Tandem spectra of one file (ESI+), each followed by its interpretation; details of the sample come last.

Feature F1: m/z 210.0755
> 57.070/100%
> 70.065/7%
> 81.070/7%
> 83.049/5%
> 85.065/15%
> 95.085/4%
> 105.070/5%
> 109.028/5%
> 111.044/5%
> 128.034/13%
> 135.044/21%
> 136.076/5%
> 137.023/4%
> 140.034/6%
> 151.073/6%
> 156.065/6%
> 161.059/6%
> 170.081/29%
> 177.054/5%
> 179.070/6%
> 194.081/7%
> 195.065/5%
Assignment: Tentative composition C10H12NO4+. (p = 0.86). Retention time: 150 s.
Peaks:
- 156.065 = C7H10NO3+ loss of C3H2O
- 140.034 = C6H6NO3+ loss of C4H6O
- 137.023 = C7H5O3+ loss of C3H7NO
- 136.076 = C8H10NO+ loss of C2H2O3
- 135.044 = C8H7O2+ loss of C2H5NO2
- 128.034 = C5H6NO3+ loss of C5H6O
- 111.044 = C6H7O2+ loss of C4H5NO2
- 109.028 = C6H5O2+ loss of C4H7NO2
- 105.070 = C8H9+ loss of C2H3NO4
- 95.085 = C7H11+ loss of C3HNO4
- 85.065 = C5H9O+ loss of C5H3NO3
- 83.049 = C5H7O+ loss of C5H5NO3
- 81.070 = C6H9+ loss of C4H3NO4
- 70.065 = C4H8N+ loss of C6H4O4
- 57.070 = C4H9+ loss of C6H3NO4

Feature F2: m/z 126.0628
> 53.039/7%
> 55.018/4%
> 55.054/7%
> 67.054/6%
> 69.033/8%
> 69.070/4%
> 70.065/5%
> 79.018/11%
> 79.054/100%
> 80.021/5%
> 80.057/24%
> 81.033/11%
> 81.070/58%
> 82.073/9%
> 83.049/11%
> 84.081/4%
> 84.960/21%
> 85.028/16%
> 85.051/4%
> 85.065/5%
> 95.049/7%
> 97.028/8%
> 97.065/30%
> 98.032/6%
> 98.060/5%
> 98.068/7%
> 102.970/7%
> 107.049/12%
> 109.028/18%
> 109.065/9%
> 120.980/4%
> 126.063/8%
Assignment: Ion C7H9O2+, likely [M+H]+ of C7H8O2; structure open. The selected precursor is its M+1 isotope peak. (p = 0.71). Retention time: 144 s.

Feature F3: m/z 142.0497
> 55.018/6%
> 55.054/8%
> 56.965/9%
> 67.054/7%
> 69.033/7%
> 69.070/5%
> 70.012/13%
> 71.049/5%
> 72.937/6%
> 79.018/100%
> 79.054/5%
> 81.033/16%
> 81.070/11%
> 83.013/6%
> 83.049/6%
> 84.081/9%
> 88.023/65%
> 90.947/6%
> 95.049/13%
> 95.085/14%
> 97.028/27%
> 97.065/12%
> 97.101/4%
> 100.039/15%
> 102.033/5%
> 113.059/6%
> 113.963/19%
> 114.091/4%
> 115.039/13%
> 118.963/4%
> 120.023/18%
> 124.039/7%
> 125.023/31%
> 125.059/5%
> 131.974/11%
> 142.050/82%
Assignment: Tentative composition C6H8NO3+. (p = 0.56). Retention time: 154 s.
Peaks:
- 142.050 = precursor
- 125.023 = C6H5O3+ loss of NH3
- 124.039 = C6H6NO2+ loss of H2O
- 115.039 = C5H7O3+ loss of HCN
- 100.039 = C4H6NO2+ loss of C2H2O
- 97.028 = C5H5O2+ loss of CH3NO
- 83.049 = C5H7O+ loss of CHNO2
- 83.013 = C4H3O2+ loss of C2H5NO
- 81.033 = C5H5O+ loss of CH3NO2
- 79.018 = C5H3O+ loss of CH5NO2
- 71.049 = C4H7O+ loss of C2HNO2
- 69.033 = C4H5O+ loss of C2H3NO2
- 67.054 = C5H7+ loss of CHNO3
- 55.054 = C4H7+ loss of C2HNO3
- 55.018 = C3H3O+ loss of C3H5NO2

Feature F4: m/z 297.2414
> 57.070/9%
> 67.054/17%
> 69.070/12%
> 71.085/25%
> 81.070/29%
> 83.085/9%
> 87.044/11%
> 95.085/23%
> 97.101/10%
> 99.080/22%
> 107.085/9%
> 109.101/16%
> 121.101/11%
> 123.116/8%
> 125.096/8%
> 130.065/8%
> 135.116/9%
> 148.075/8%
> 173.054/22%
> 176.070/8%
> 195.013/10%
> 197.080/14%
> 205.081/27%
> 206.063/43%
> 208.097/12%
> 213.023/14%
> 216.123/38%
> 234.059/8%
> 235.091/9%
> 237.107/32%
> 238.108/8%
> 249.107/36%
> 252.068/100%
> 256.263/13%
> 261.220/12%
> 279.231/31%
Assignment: Composition C18H33O3+; not identified further. Much of the strong signal is not assigned to this ion. Retention time: 155 s.

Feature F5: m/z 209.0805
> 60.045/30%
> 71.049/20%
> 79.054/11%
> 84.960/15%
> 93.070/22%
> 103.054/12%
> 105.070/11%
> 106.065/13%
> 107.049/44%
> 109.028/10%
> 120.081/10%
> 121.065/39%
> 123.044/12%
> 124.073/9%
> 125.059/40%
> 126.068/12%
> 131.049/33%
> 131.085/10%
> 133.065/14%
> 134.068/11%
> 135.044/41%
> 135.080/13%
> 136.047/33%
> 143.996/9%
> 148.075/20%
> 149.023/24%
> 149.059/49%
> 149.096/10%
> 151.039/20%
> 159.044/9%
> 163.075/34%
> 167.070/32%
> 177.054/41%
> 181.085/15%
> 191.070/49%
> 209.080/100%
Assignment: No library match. Formula: undetermined. Precursor loses H2O to 191.070, CH4O to 177.054, CH2O2 to 163.075, C2H4O2 to 149.059. Small ions: 149.096 C10H13O+, 135.080 C9H11O+, 131.085 C10H11+, 125.059 C7H9O2+, 123.044 C7H7O2+, 121.065 C8H9O+, 109.028 C6H5O2+, 107.049 C7H7O+, 106.065 C7H8N+, 105.070 C8H9+, 103.054 C8H7+, 93.070 C7H9+, 79.054 C6H7+, 71.049 C4H7O+, 60.045 C2H6NO+. Retention time: 151 s.

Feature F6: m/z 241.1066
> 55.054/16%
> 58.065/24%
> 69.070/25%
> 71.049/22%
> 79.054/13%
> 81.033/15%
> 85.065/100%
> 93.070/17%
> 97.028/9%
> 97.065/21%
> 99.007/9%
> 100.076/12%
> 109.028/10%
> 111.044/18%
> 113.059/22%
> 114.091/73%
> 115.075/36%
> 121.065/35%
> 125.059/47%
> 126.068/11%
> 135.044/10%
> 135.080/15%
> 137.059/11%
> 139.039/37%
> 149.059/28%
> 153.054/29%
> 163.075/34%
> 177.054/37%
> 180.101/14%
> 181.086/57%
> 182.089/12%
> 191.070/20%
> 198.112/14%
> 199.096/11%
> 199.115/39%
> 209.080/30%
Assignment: Ion C12H17O5+, likely [M+H]+ of C12H16O5; structure open. (p = 0.82). Retention time: 152 s.
Peaks:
- 209.080 = C11H13O4+ loss of CH4O
- 199.096 = C10H15O4+ loss of C2H2O
- 191.070 = C11H11O3+ loss of CH6O2
- 181.086 = C10H13O3+ loss of C2H4O2
- 177.054 = C10H9O3+ loss of C2H8O2
- 163.075 = C10H11O2+ loss of C2H6O3
- 153.054 = C8H9O3+ loss of C4H8O2
- 149.059 = C9H9O2+ loss of C3H8O3
- 139.039 = C7H7O3+ loss of C5H10O2
- 137.059 = C8H9O2+ loss of C4H8O3
- 135.080 = C9H11O+ loss of C3H6O4
- 135.044 = C8H7O2+ loss of C4H10O3
- 125.059 = C7H9O2+ loss of C5H8O3
- 121.065 = C8H9O+ loss of C4H8O4
- 115.075 = C6H11O2+ loss of C6H6O3
- 113.059 = C6H9O2+ loss of C6H8O3
- 111.044 = C6H7O2+ loss of C6H10O3
- 109.028 = C6H5O2+ loss of C6H12O3
- 99.007 = C4H3O3+ loss of C8H14O2
- 97.065 = C6H9O+ loss of C6H8O4
- 97.028 = C5H5O2+ loss of C7H12O3
- 93.070 = C7H9+ loss of C5H8O5
- 85.065 = C5H9O+ loss of C7H8O4
- 81.033 = C5H5O+ loss of C7H12O4
- 79.054 = C6H7+ loss of C6H10O5
- 71.049 = C4H7O+ loss of C8H10O4
- 69.070 = C5H9+ loss of C7H8O5
- 55.054 = C4H7+ loss of C8H10O5

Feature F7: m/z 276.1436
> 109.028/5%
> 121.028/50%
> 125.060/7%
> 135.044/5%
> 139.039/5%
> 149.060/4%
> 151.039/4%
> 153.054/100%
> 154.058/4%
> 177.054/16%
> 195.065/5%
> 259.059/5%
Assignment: Probably not a sample metabolite as such: calcium adduct ion, CaC7H25N4O3Na+. (p = 0.50). Retention time: 147 s.

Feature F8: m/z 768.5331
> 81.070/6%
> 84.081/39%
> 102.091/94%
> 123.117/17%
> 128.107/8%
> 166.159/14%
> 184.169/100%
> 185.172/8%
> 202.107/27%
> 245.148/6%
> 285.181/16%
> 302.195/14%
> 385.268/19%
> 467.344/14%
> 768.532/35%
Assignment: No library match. Formula: undetermined. Small ions: 166.159 C11H20N+, 128.107 C7H14NO+, 123.117 C9H15+, 102.091 C5H12NO+, 84.081 C5H10N+, 81.070 C6H9+. Retention time: 155 s.

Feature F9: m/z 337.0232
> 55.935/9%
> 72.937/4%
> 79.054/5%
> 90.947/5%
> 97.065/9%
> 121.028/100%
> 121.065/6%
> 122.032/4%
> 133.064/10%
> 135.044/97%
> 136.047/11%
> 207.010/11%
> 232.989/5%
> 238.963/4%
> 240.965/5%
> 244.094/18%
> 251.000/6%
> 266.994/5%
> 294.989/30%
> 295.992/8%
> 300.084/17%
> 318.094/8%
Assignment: Probably not a sample metabolite as such: calcium adduct ion, CaC10H16NO7Cl+. (p = 0.55). Retention time: 148 s.

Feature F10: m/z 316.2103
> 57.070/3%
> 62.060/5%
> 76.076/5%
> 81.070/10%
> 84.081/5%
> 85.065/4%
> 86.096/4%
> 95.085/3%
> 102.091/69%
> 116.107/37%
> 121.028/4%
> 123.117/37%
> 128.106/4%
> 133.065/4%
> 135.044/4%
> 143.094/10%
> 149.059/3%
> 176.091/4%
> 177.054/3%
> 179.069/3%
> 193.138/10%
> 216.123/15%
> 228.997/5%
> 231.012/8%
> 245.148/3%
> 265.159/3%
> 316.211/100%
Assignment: [M+H]+ of C16H29NO5; a weak lead is COC(=O)CCC(=O)OCCN1C(C)(C)CC(O)CC1(C)C or something close to it. (p = 0.52). Retention time: 151 s.
Structure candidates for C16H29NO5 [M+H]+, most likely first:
- 0.20 COC(=O)CCC(=O)OCCN1C(C)(C)CC(O)CC1(C)C
- 0.06 C=C(CC(=O)OC)OOCCN1C(C)(C)CC(O)CC1(C)C
- 0.05 COC(=O)CCC(=O)OCCN1C(C)(C)CCC(O)C1(C)C
- 0.03 COC(=O)CCC(=O)OC1CC(C)(C)N(CCO)C(C)(C)C1 (in silico)
- 0.66 other
Peaks:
- 316.211 = precursor
- 216.123 = C10H18NO4+ loss of C6H12O
- 176.091 = C7H14NO4+ loss of C9H16O
- 149.059 = C9H9O2+ loss of C7H21NO3
- 135.044 = C8H7O2+ loss of C8H23NO3
- 133.065 = C9H9O+ loss of C7H21NO4
- 128.106 = C7H14NO+ loss of C9H16O4
- 123.117 = C9H15+ loss of C7H15NO5
- 121.028 = C7H5O2+ loss of C9H25NO3
- 116.107 = C6H14NO+
- 102.091 = C5H12NO+
- 95.085 = C7H11+
- 86.096 = C5H12N+
- 85.065 = C5H9O+
- 84.081 = C5H10N+
- 81.070 = C6H9+
- 76.076 = C3H10NO+
- 62.060 = C2H8NO+
- 57.070 = C4H9+

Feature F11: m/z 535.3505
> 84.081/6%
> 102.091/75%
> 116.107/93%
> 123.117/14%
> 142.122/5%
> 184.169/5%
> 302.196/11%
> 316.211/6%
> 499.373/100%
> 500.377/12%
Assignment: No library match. Formula: undetermined. Precursor loses HCl to 499.373. Small ions: 142.122 C8H16NO+, 123.117 C9H15+, 116.107 C6H14NO+, 102.091 C5H12NO+, 84.081 C5H10N+. Retention time: 149 s.

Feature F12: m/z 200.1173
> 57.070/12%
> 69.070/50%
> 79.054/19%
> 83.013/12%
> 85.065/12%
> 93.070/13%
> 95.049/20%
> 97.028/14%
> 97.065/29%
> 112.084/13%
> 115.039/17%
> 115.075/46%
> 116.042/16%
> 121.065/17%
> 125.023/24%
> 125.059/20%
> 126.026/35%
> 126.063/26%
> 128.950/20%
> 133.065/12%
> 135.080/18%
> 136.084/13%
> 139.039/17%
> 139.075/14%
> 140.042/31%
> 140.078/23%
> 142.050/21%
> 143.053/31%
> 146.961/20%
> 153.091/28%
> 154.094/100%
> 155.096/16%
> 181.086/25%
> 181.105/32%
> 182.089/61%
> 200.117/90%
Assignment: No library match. Formula: undetermined. Small ions: 135.080 C9H11O+, 121.065 C8H9O+, 93.070 C7H9+, 79.054 C6H7+, 69.070 C5H9+, 57.070 C4H9+. Retention time: 145 s.

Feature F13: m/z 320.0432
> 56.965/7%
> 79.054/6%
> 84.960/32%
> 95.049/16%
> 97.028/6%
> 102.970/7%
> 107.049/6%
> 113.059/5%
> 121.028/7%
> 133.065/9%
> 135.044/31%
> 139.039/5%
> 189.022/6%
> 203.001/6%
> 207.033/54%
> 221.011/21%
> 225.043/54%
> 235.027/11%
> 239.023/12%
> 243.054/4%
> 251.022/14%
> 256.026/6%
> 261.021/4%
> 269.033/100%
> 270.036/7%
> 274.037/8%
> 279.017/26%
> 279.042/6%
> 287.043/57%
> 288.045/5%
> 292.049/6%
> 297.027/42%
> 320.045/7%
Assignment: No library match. Formula: undetermined. Small ions: 113.059 C6H9O2+, 107.049 C7H7O+, 97.028 C5H5O2+, 95.049 C6H7O+, 79.054 C6H7+. Retention time: 150 s.

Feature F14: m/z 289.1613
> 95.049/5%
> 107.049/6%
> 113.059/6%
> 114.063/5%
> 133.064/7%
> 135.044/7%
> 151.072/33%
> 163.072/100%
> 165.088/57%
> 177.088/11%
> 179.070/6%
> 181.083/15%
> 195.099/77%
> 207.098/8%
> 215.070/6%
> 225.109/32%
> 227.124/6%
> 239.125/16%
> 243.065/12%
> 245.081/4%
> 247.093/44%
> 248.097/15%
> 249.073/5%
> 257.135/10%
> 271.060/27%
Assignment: Ion C10H21N6O4+, likely [M+H]+ of C10H20N6O4; structure open. Retention time: 150 s.

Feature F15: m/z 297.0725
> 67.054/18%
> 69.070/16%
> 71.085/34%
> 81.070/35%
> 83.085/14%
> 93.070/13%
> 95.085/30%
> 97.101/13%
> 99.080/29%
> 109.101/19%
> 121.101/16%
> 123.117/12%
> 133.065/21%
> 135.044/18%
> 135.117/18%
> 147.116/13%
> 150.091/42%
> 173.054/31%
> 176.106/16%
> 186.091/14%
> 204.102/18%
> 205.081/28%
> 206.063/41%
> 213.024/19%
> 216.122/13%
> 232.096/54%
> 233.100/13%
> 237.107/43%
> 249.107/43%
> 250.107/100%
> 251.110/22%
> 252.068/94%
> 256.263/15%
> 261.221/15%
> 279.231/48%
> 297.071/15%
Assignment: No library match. Formula: undetermined. Small ions: 150.091 C9H12NO+, 109.101 C8H13+, 99.080 C6H11O+, 97.101 C7H13+, 95.085 C7H11+, 93.070 C7H9+, 83.085 C6H11+, 81.070 C6H9+, 71.085 C5H11+, 69.070 C5H9+, 67.054 C5H7+. Retention time: 153 s.

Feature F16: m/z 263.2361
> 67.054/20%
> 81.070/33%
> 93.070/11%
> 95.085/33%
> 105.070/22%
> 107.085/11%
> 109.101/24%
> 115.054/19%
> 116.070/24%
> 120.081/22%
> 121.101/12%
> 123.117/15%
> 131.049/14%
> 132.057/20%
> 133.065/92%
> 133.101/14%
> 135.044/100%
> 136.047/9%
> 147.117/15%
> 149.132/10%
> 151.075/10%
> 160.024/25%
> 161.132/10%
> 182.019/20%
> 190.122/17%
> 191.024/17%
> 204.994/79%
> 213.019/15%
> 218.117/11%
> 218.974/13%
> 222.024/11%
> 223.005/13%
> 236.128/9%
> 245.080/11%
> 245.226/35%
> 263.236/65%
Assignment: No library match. Formula: undetermined. Precursor loses H2O to 245.226. Small ions: 161.132 C12H17+, 149.132 C11H17+, 147.117 C11H15+, 133.101 C10H13+, 123.117 C9H15+, 121.101 C9H13+, 109.101 C8H13+, 107.085 C8H11+, 105.070 C8H9+, 95.085 C7H11+, 93.070 C7H9+, 81.070 C6H9+, 67.054 C5H7+. Retention time: 148 s.

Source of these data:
Sample origin: Alternaria
Acquired on: Q Exactive
Study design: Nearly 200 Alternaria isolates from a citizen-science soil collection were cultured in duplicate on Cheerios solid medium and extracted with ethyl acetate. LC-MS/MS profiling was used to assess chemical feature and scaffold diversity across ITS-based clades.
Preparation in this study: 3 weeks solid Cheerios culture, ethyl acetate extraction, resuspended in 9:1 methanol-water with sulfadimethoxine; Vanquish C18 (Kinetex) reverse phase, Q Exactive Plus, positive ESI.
Run details: extract: ethyl acetate; time: 3 weeks; material: fungal culture extract; method: C18 reverse phase, positive ESI, Q Exactive
Dataset: Chemical and Genetic Fungal Diversity
